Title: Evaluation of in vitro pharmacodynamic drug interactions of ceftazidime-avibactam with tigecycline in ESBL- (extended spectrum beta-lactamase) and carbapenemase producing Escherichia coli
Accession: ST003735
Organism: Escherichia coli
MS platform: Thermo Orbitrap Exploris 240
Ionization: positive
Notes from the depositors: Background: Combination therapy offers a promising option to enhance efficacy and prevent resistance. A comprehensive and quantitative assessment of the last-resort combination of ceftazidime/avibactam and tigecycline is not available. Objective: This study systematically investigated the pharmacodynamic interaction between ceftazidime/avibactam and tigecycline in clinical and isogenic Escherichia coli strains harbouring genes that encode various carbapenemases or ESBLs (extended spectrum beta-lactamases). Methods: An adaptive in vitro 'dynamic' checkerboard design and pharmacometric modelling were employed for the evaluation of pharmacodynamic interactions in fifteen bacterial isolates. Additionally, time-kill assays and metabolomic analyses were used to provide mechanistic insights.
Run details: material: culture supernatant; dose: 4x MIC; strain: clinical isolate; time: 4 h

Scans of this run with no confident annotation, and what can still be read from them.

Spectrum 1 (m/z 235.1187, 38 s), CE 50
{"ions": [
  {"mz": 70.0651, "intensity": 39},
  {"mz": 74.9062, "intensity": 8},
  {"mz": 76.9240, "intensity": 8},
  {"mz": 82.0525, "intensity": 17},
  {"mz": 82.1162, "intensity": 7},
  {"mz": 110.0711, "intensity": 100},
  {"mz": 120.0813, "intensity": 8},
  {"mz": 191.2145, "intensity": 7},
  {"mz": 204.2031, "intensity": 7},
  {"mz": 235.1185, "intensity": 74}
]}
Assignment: [M+H]+ of C11H14N4O2, probably Cyclo(his-pro), O=C1C(Cc2cnc[nH]2)N=C(O)C2CCCN12. Estimated probability 0.82.
Structure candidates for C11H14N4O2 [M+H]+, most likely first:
  Cyclo(his-pro), O=C1C(Cc2cnc[nH]2)N=C(O)C2CCCN12 82%
  none of these 18%
Peak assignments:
  235.1185 precursor
  120.0813 C8H10N+
  110.0711 C5H8N3+ histidine immonium
  70.0651 C4H8N+ pyrrolinium (proline/pyrrolidine immonium)

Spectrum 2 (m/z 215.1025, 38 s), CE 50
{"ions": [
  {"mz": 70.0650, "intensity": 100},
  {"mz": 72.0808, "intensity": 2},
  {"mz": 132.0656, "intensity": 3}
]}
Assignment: Ion C9H15N2O4+, likely [M+H]+ of C9H14N2O4; structure open. Class: Carboxylic acids and derivatives. Estimated probability 0.88. The spectrum may be mixed.
Peak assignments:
  70.0650 C4H8N+

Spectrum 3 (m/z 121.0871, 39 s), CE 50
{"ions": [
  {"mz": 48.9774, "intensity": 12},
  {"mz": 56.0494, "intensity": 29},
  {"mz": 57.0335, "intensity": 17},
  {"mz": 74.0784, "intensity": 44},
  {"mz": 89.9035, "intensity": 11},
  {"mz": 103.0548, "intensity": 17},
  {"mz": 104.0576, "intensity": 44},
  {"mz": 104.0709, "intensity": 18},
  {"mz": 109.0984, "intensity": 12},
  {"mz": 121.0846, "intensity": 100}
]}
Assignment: Fragments with one fitting formula: 56.0494 C3H6N+. Formula: undetermined. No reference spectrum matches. The spectrum may be mixed.

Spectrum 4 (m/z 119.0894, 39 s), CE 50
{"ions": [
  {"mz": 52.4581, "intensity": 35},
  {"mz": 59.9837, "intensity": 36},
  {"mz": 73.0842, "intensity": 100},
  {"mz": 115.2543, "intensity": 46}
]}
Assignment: Tentative composition C5H12NO2+. The selected precursor is its M+1 isotope peak.

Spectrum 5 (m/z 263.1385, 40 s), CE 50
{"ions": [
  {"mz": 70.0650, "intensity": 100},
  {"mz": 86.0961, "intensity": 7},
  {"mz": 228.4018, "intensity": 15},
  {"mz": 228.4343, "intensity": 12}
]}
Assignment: Ion C14H19N2O3+, likely [M+H]+ of C14H18N2O3; structure open. Estimated probability 0.87.
Peak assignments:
  86.0961 C5H12N+
  70.0650 C4H8N+

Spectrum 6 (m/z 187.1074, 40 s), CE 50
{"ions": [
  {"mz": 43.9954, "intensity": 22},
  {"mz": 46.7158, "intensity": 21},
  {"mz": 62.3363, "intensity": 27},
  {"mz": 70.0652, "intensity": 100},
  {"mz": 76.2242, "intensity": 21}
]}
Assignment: Ion C8H15N2O3+, likely [M+H]+ of C8H14N2O3; structure open. Class: Carboxylic acids and derivatives. A better scan would help confirm this. Estimated probability 0.78.
Structure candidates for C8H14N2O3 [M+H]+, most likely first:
  Alanyl-proline, CC(N)C(=O)N1CCCC1C(=O)O 30%
  Methyl prolylglycinate, COC(=O)CNC(=O)C1CCCN1 4%
  none of these 66%
Peak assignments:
  70.0652 C4H8N+

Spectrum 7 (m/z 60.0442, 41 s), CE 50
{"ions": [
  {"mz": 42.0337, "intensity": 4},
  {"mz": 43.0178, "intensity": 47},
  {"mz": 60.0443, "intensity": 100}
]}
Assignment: Ion formula C2H6NO+; adduct and structure open. Estimated probability 1.00.
Peak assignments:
  60.0443 precursor
  43.0178 C2H3O+ loss of NH3
  42.0337 C2H4N+ loss of H2O

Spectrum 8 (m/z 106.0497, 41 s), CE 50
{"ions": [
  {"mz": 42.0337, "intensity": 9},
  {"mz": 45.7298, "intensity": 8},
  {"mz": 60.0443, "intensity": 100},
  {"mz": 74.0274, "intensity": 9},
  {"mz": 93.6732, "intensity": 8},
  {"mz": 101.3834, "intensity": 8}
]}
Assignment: Ion C3H8NO3+, likely [M+H]+ of C3H7NO3; structure open. Class: Carboxylic acids and derivatives. Estimated probability 0.84.
Structure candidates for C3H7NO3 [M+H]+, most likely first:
  SERINE, NC(CO)C(=O)O 34%
  2-amino-2-methoxyacetic acid, COC(N)C(=O)O 6%
  none of these 60%
Peak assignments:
  60.0443 C2H6NO+ loss of CH2O2
  42.0337 C2H4N+ loss of CH2O2 + H2O

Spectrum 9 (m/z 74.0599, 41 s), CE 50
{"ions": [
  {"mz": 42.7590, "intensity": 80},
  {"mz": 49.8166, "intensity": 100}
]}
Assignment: Ion formula C3H8NO+; adduct and structure open. A better scan would help confirm this. Some main peaks are unassigned, so the spectrum may be mixed.

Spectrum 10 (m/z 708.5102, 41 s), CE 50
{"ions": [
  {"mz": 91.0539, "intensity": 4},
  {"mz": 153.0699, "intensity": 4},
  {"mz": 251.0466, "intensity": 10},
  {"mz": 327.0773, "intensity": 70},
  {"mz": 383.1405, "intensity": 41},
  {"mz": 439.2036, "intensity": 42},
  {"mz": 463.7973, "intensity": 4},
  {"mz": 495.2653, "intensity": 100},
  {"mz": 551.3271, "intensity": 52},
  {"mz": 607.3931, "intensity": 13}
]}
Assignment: Ranked ion formulas (unconfirmed): C44H71NO4P+ (score 0.21, explains 83%). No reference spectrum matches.

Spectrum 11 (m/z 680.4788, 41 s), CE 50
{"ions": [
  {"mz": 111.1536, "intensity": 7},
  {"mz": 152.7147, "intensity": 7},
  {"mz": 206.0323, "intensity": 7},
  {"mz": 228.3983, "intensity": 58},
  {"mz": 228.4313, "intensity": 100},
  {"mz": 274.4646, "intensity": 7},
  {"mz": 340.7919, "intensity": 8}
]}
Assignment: Tentative composition C42H67NO4P+. A better scan would help confirm this. Some main peaks are unassigned, so the spectrum may be mixed.

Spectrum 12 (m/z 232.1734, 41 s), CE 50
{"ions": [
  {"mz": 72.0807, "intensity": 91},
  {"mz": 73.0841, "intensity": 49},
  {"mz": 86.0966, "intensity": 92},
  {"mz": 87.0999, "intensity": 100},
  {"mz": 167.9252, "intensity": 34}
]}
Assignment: Ion formula C11H23N2O3+; adduct and structure open. The selected precursor is its M+1 isotope peak.

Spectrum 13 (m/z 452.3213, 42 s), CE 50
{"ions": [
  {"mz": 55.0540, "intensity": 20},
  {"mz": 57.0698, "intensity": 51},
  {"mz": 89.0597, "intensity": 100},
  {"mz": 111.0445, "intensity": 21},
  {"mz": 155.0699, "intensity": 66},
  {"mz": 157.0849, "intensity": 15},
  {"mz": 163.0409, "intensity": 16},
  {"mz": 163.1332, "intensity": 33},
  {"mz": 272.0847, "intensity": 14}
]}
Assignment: [M+NH4]+ of C22H42O8; probably Bis[2-(2-butoxyethoxy)ethyl] hexandioate, CCCCOCCOCCOC(=O)CCCCC(=O)OCCOCCOCCCC or a near isomer. Estimated probability 0.89.
Structure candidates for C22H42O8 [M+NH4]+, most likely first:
  Bis[2-(2-butoxyethoxy)ethyl] hexandioate, CCCCOCCOCCOC(=O)CCCCC(=O)OCCOCCOCCCC 33%
  bis[2-(2-butoxyethoxy)ethyl] 2-propylpropanedioate, CCCCOCCOCCOC(=O)C(CCC)C(=O)OCCOCCOCCCC 3%
  none of these 64%
Peak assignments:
  163.1332 C8H19O3+
  157.0849 C8H13O3+
  155.0699 C8H11O3+
  111.0445 C6H7O2+
  89.0597 C4H9O2+
  57.0698 C4H9+
  55.0540 C4H7+

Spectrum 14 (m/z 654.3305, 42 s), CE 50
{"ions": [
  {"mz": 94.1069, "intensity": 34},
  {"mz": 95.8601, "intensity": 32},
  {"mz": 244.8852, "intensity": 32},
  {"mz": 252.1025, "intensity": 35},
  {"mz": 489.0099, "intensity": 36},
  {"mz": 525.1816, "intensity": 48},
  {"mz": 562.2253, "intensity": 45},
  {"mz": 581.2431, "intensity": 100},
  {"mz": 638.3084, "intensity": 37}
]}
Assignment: Tentative composition C33H54NO8P2+. A better scan would help confirm this.

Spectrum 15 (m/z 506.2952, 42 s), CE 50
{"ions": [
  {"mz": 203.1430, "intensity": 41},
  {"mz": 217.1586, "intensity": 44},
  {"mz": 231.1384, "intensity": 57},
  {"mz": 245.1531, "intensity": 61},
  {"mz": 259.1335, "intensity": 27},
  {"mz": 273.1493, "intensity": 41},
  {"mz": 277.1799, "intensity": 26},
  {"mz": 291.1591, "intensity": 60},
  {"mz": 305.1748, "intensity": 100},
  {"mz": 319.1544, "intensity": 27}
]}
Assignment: Formula: undetermined. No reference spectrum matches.

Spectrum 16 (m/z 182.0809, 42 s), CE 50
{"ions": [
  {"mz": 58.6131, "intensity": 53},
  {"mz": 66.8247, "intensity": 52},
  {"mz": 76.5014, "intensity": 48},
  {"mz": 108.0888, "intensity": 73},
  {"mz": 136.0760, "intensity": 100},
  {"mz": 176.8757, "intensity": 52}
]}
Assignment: Ion C9H12NO3+, likely [M+H]+ of C9H11NO3; structure open. Some main peaks are unassigned, so the spectrum may be mixed.

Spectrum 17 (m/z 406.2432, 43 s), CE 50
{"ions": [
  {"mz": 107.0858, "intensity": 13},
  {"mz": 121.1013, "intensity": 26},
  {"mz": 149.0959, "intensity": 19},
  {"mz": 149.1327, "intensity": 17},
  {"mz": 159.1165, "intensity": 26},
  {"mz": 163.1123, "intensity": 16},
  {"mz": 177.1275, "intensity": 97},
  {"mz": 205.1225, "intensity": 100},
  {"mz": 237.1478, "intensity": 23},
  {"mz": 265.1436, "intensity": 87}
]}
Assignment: Ion C19H36NO8+, likely [M+NH4]+ of C19H32O8; structure open. Class: Carboxylic acids and derivatives. Estimated probability 0.76.
Peak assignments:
  205.1225 C13H17O2+
  177.1275 C12H17O+
  163.1123 C11H15O+
  159.1165 C12H15+
  149.1327 C11H17+
  149.0959 C10H13O+
  121.1013 C9H13+
  107.0858 C8H11+

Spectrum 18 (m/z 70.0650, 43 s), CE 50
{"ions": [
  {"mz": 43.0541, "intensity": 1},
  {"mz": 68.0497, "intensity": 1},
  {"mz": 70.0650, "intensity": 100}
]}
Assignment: Ion formula C4H8N+; adduct and structure open.

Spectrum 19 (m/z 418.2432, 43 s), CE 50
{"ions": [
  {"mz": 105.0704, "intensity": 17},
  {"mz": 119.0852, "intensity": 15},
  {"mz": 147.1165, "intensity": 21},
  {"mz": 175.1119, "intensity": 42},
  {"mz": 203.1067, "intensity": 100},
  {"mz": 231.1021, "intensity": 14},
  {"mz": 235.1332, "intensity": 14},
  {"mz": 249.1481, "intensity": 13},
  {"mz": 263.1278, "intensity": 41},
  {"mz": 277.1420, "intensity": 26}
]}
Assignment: Ion C20H36NO8+, likely [M+NH4]+ of C20H32O8; structure open. Estimated probability 0.80.
Peak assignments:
  203.1067 C13H15O2+
  175.1119 C12H15O+
  147.1165 C11H15+
  119.0852 C9H11+
  105.0704 C8H9+

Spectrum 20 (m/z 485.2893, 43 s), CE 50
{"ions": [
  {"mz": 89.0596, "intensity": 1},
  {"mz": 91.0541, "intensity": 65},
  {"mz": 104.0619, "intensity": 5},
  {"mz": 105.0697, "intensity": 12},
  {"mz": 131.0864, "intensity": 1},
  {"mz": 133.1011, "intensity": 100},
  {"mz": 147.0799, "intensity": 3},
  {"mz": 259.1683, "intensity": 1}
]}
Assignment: [M+H]+ of C29H40O6, probably CCCc1ccc(C2OC(C(O)CO)C3OC(c4ccc(CCC)cc4)OC(CCC)C3O2)cc1. Class: Benzene and substituted derivatives. Estimated probability 0.87.
Structure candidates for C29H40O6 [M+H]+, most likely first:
  CCCc1ccc(C2OC(C(O)CO)C3OC(c4ccc(CCC)cc4)OC(CCC)C3O2)cc1 87%
  none of these 13%
Peak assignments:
  133.1011 C10H13+
  105.0697 C8H9+
  91.0541 C7H7+ benzyl/tropylium

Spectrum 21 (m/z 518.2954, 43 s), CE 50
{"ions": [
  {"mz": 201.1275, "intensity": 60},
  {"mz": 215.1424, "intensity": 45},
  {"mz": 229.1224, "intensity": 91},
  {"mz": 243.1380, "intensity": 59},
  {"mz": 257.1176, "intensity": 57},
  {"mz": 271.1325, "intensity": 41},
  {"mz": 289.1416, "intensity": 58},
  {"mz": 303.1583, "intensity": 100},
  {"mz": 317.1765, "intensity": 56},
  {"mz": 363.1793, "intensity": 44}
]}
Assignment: Tentative composition C25H44NO10+. Estimated probability 0.51.
Peak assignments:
  271.1325 C17H19O3+
  257.1176 C16H17O3+
  243.1380 C16H19O2+
  229.1224 C15H17O2+
  215.1424 C15H19O+
  201.1275 C14H17O+

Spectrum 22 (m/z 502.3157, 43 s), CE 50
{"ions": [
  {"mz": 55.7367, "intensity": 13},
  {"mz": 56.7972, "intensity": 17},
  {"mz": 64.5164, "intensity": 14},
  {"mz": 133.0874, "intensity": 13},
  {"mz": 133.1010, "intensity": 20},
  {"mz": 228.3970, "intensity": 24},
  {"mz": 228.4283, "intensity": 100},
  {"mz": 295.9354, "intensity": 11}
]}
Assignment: Tentative composition C29H44NO6+. A better scan would help confirm this. Some main peaks are unassigned, so the spectrum may be mixed.

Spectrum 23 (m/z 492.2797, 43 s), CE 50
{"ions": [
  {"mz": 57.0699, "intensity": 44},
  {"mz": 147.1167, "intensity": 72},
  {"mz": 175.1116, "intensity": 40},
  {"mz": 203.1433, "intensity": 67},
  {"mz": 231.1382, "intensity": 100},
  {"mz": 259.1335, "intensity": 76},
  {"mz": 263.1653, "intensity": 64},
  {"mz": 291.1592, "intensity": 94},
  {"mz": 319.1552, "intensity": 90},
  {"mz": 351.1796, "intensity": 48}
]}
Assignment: Tentative composition C22H39N5NaO6+. Another ion of the same compound would help confirm this. Estimated probability 0.59.
Peak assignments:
  351.1796 C19H27O6+
  291.1592 C17H23O4+
  259.1335 C16H19O3+
  231.1382 C15H19O2+
  203.1433 C14H19O+
  175.1116 C12H15O+
  147.1167 C11H15+
  57.0699 C4H9+

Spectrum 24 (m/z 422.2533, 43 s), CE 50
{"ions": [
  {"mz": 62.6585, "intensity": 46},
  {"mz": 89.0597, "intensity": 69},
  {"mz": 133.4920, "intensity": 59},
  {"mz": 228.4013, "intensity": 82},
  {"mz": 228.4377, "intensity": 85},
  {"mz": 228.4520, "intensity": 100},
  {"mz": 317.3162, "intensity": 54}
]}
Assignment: Tentative composition C23H36NO6+. A better scan would help confirm this. Some main peaks are unassigned, so the spectrum may be mixed.

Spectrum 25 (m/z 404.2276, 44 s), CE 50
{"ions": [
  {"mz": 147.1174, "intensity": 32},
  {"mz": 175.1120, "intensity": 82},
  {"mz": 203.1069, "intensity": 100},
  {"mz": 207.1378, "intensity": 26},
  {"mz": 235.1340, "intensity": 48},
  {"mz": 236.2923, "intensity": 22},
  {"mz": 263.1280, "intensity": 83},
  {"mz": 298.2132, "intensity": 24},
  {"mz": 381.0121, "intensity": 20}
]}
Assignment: Ranked ion formulas (unconfirmed): C19H34NO8+ (score 0.60, explains 48%). The first would be C19H30O8 as [M+NH4]+. Assuming C19H34NO8+: peaks explained: 207.1378 C13H19O2+, 203.1069 C13H15O2+, 175.1120 C12H15O+, 147.1174 C11H15+. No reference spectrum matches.

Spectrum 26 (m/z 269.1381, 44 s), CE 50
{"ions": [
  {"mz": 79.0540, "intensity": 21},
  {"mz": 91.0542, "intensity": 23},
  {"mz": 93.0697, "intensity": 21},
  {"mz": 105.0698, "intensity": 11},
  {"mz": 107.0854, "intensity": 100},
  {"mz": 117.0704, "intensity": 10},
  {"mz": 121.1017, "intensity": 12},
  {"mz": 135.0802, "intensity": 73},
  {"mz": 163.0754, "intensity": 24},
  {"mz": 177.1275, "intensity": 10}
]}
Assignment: Ion C14H21O5+, likely [M+H]+ of C14H20O5; structure open. Estimated probability 0.86.
Peak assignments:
  177.1275 C12H17O+ loss of C2H4O4
  163.0754 C10H11O2+
  135.0802 C9H11O+
  121.1017 C9H13+
  117.0704 C9H9+
  107.0854 C8H11+
  105.0698 C8H9+
  93.0697 C7H9+
  91.0542 C7H7+
  79.0540 C6H7+

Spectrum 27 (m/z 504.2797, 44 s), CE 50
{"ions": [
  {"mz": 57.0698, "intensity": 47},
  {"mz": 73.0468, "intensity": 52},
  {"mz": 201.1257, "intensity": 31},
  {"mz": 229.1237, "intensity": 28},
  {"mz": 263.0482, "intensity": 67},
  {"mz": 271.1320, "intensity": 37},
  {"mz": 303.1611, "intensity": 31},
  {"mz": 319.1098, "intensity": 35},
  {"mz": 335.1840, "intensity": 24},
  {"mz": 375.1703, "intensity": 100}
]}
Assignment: Tentative composition C23H39N5NaO6+. Another ion of the same compound would help confirm this.

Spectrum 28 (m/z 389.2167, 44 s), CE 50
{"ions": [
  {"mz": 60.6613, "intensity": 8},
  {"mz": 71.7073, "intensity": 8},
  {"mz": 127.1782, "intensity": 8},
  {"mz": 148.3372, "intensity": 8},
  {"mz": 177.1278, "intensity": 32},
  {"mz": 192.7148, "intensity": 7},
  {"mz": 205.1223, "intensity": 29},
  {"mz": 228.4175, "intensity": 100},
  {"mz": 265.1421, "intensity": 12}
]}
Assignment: Ion formula C19H33O8+; adduct and structure open. A better scan would help confirm this. Some main peaks are unassigned, so the spectrum may be mixed.

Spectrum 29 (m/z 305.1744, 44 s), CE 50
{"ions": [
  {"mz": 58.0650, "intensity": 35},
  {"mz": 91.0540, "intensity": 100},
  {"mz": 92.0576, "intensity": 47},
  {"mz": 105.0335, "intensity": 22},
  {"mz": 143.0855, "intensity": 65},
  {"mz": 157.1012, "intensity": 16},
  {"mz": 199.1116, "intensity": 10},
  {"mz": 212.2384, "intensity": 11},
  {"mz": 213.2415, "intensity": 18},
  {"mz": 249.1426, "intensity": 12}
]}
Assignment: Ion C18H25O4+, likely [M+H]+ of C18H24O4; structure open. Estimated probability 0.85.
Peak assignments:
  199.1116 C14H15O+
  157.1012 C12H13+
  143.0855 C11H11+
  105.0335 C7H5O+
  91.0540 C7H7+

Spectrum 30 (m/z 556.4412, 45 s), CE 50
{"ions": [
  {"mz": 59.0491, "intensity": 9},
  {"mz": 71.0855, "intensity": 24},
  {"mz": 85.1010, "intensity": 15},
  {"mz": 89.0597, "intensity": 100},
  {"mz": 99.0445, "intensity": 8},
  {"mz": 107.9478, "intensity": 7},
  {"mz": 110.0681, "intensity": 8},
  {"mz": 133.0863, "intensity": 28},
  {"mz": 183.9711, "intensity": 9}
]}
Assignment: [M+NH4]+ of C28H58O9; a weak lead is Octaethylene glycol monododecyl ether, CCCCCCCCCCCCOCCOCCOCCOCCOCCOCCOCCOCCO or something close to it. Class: Organooxygen compounds. Estimated probability 0.67.
Structure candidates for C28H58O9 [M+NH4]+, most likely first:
  Octaethylene glycol monododecyl ether, CCCCCCCCCCCCOCCOCCOCCOCCOCCOCCOCCOCCO 67%
  none of these 33%
Peak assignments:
  133.0863 C6H13O3+
  99.0445 C5H7O2+
  89.0597 C4H9O2+
  85.1010 C6H13+
  71.0855 C5H11+
  59.0491 C3H7O+

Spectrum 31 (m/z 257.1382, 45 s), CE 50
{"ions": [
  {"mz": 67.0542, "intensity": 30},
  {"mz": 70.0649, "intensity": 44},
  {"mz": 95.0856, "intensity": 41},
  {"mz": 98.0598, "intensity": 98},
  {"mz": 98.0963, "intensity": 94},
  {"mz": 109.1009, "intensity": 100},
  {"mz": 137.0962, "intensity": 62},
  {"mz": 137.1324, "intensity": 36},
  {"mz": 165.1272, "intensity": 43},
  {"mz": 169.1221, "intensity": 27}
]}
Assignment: Neutral losses: C6H10O5 to 95.0856. Fragments with one fitting formula: 169.1221 C10H17O2+, 165.1272 C11H17O+, 137.1324 C10H17+, 137.0962 C9H13O+, 109.1009 C8H13+, 98.0963 C6H12N+, 98.0598 C5H8NO+, 95.0856 C7H11+, 70.0649 C4H8N+, 67.0542 C5H7+. Possible markers: 70.0649 (proline immonium). Formula: undetermined. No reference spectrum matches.

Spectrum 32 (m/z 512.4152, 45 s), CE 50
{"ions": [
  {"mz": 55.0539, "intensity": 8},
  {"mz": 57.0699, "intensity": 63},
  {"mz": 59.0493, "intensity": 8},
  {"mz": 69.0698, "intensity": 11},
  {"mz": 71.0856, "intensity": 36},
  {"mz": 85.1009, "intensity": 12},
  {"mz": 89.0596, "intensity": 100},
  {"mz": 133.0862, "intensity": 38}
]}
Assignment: [M+NH4]+ of C26H54O8; a weak lead is Dodecylheptaglycol, CCCCCCCCCCCCOCCOCCOCCOCCOCCOCCOCCO or something close to it. Class: Organooxygen compounds. Estimated probability 0.52.
Structure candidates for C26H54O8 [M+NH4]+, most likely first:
  Dodecylheptaglycol, CCCCCCCCCCCCOCCOCCOCCOCCOCCOCCOCCO 52%
  none of these 48%
Peak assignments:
  133.0862 C6H13O3+
  89.0596 C4H9O2+
  85.1009 C6H13+
  71.0856 C5H11+
  69.0698 C5H9+
  59.0493 C3H7O+
  57.0699 C4H9+
  55.0539 C4H7+

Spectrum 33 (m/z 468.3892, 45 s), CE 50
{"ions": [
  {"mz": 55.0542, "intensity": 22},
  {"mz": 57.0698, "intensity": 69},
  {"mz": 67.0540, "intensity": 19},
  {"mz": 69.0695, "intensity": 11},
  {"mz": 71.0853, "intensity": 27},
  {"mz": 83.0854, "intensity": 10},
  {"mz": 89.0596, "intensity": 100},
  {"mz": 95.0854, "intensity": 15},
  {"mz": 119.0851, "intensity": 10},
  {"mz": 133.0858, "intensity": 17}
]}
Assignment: Ion C24H54NO7+, likely [M+NH4]+ of C24H50O7; structure open. Estimated probability 0.76.
Structure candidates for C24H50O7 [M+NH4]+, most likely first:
  Hexaethylene glycol monododecyl ether, CCCCCCCCCCCCOCCOCCOCCOCCOCCOCCO 49%
  none of these 51%
Peak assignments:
  119.0851 C9H11+
  95.0854 C7H11+
  83.0854 C6H11+
  71.0853 C5H11+
  69.0695 C5H9+
  67.0540 C5H7+
  57.0698 C4H9+
  55.0542 C4H7+

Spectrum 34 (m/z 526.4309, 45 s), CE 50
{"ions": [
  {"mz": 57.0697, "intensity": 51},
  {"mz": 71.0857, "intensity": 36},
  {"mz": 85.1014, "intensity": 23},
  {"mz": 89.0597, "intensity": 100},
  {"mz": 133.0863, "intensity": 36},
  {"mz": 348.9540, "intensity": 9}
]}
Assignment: [M+NH4]+ of C27H56O8; a weak lead is CCCCCCCCCCCCCOCCOCCOCCOCCOCCOCCOCCO or something close to it. Class: Organooxygen compounds. Estimated probability 0.69.
Structure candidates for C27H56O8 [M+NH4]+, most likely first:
  CCCCCCCCCCCCCOCCOCCOCCOCCOCCOCCOCCO 69%
  CC(C)CCCCCCCCCCOCCOCCOCCOCCOCCOCCOCCO 4%
  none of these 27%
Peak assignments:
  85.1014 C6H13+
  71.0857 C5H11+
  57.0697 C4H9+
